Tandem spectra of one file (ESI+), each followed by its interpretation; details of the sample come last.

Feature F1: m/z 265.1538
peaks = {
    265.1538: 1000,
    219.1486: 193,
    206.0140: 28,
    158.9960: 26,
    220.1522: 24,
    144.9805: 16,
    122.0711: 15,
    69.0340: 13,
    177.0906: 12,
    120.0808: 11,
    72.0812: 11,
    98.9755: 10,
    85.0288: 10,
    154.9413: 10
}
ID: Fragments with one fitting formula: 120.0808 C8H10N+. Eluted at 4.6 min.

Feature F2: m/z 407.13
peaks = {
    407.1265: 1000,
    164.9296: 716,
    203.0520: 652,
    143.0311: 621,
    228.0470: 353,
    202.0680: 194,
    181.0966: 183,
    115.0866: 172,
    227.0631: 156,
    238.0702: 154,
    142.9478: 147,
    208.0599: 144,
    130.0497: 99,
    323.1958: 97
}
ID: Fragments with one fitting formula: 130.0497 C5H8NO3+, 115.0866 C5H11N2O+. Eluted at 4.6 min.

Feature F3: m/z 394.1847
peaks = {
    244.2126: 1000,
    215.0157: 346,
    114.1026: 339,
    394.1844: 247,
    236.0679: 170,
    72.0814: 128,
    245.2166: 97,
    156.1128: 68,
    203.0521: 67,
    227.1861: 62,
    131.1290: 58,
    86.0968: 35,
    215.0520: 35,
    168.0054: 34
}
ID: Fragments with one fitting formula: 156.1128 C7H14N3O+, 131.1290 C5H15N4+, 114.1026 C5H12N3+. Eluted at 4.6 min.

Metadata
Organism or sample type: Aspergillus wentii
Mass spectrometer: Q Exactive
Data set: FAC-MS A terreus
Keywords: FAC-MS
Accession: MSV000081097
